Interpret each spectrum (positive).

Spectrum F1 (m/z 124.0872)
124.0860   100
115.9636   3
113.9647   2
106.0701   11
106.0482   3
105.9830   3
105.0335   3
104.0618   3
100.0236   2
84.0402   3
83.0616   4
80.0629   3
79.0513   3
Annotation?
The ion is C6H10N3+. A better scan would help confirm this. RT 4.0 min.

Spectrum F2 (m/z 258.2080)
243.2048   3
241.1971   5
239.0961   3
237.1314   3
216.1095   3
212.2025   13 [C13H26NO+ (loss of CH2O2)]
200.0315   3
198.0958   3
197.1281   2
182.9236   3
178.0750   3
150.1177   2
134.1062   2
133.1065   2
132.1024   100 [C6H14NO2+]
131.9977   3
128.1124   2
127.1120   19 [C8H15O+]
113.0723   2
109.1001   3
109.0662   2
87.0987   8
86.0965   86 [C5H12N+]
84.0838   3
Annotation?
C14H28NO3+; most likely C14H27NO3 as [M+H]+. No structure assigned. A better scan would help confirm this. RT 3.9 min.
Ranked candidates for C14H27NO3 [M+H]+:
- 0.08 3-methyl-2-(octanoylamino)pentanoic acid, CCCCCCCC(=O)NC(C(=O)O)C(C)CC (in silico)
- 0.04 Leu-C8:0, CCCCCCCC(=O)NC(CC(C)C)C(=O)O
- 0.88 other

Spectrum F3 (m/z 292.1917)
266.9164   4
252.1597   3
248.1240   2
245.0804   2
232.0630   3
184.1345   3
176.0946   3
167.0901   19
166.0862   100 [C9H12NO2+]
165.0831   3
132.0496   3
127.1079   5
126.0558   3
121.0839   10
120.0805   80 [C8H10N+]
120.0421   3
115.9804   5
86.0983   2
Identity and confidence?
[M+H]+ of C17H25NO3; a weak lead is Phe-C8:0, CCCCCCCC(=O)NC(Cc1ccccc1)C(=O)O or something close to it. A better scan would help confirm this. RT 3.9 min.
Ranked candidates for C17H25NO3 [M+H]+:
- 0.28 Phe-C8:0, CCCCCCCC(=O)NC(Cc1ccccc1)C(=O)O
- 0.72 other

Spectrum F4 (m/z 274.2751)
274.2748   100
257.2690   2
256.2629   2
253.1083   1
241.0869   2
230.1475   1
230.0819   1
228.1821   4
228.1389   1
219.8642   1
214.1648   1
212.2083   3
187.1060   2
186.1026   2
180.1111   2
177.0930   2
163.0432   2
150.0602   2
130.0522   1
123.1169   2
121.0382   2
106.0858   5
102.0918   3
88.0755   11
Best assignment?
The ion is C16H36NO2+. RT 3.6 min.

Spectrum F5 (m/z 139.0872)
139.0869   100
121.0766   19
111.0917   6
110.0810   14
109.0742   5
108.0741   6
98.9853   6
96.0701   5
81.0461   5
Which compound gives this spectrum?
C7H11N2O+; most likely C7H10N2O as [M+H]+. No structure assigned. RT 3.9 min.

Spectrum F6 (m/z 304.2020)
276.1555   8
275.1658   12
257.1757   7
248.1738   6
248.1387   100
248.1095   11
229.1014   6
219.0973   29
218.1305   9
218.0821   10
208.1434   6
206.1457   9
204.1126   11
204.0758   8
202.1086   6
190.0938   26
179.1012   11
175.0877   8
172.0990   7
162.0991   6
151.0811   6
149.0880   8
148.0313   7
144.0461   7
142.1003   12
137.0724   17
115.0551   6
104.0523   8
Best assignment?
Mass differences fit C4H8 to 248.1387. Small ions: 115.0551 C9H7+. RT 3.6 min.

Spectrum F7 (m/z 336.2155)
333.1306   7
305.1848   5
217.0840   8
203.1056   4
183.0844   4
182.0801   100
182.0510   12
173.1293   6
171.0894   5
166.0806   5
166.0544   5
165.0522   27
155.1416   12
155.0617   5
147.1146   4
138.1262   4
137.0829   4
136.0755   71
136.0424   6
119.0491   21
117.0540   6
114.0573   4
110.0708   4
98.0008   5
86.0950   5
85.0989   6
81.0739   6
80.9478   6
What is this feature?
The ion is C19H30NO4+. A better scan would help confirm this. RT 3.8 min.

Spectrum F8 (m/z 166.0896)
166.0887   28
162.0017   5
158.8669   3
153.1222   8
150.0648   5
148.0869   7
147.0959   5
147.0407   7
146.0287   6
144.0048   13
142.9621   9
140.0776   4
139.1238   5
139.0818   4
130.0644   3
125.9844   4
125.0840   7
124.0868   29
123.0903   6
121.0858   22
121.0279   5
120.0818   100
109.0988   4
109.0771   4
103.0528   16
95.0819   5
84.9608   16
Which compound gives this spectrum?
No confident match or formula. RT 3.8 min.

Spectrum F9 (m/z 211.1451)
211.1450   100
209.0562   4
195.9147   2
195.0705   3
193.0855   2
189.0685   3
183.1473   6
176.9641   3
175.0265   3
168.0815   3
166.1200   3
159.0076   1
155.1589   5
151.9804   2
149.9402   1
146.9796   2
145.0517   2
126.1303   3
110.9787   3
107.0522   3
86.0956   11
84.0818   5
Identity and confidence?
C11H19N2O2+; most likely C11H18N2O2 as [M+H]+. No structure assigned. RT 4.3 min.

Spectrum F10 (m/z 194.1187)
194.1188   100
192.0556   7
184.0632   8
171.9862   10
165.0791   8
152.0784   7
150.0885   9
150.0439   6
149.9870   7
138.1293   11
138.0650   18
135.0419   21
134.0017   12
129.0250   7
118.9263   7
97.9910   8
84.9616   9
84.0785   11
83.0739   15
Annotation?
Ion formula probably C11H16NO2+. A better scan would help confirm this. RT 3.7 min.

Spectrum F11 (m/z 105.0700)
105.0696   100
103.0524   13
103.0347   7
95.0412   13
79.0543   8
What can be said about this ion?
The ion is C8H9+. RT 3.8 min.

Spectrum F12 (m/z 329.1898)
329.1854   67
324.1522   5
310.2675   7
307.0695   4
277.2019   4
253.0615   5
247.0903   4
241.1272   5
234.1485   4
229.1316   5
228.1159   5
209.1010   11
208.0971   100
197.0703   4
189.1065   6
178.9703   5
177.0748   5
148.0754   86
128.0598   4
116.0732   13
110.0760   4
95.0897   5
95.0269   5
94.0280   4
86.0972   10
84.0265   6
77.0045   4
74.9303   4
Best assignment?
Small ions: 86.0972 C5H12N+. Candidate ion formulas, none certain: C16H29N2O3S+ (52% of fragment height). RT 3.6 min.

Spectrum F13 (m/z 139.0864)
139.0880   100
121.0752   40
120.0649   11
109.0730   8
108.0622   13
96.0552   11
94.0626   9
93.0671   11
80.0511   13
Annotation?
C7H11N2O+; most likely C7H10N2O as [M+H]+. No structure assigned. RT 4.4 min.

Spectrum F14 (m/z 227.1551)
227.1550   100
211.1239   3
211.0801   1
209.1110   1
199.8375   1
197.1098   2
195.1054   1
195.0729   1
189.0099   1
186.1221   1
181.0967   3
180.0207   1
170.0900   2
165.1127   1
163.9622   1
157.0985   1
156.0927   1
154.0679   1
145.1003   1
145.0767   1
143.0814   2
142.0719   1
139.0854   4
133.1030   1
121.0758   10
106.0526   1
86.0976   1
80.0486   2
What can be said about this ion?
C15H19N2+; most likely C15H18N2 as [M+H]+. No structure assigned. RT 4.0 min.

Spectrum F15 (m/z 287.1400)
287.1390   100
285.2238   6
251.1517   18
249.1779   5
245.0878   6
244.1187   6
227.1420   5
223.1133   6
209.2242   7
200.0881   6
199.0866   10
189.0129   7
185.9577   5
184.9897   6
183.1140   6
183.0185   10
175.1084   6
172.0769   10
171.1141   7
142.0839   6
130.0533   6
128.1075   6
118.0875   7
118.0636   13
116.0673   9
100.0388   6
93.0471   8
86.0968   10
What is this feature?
Ion formula probably C16H19N2O3+. RT 3.7 min.

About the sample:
Species: Escherichia coli
Acquired on: maXis 4G
Preparation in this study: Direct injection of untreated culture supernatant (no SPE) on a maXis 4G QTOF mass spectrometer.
Method: direct injection, maXis 4G
Setting: American Gut bloom isolates
Extract: untreated, no SPE
Material: culture supernatant
Data set: AMG Bloom Attack untreated supernatant
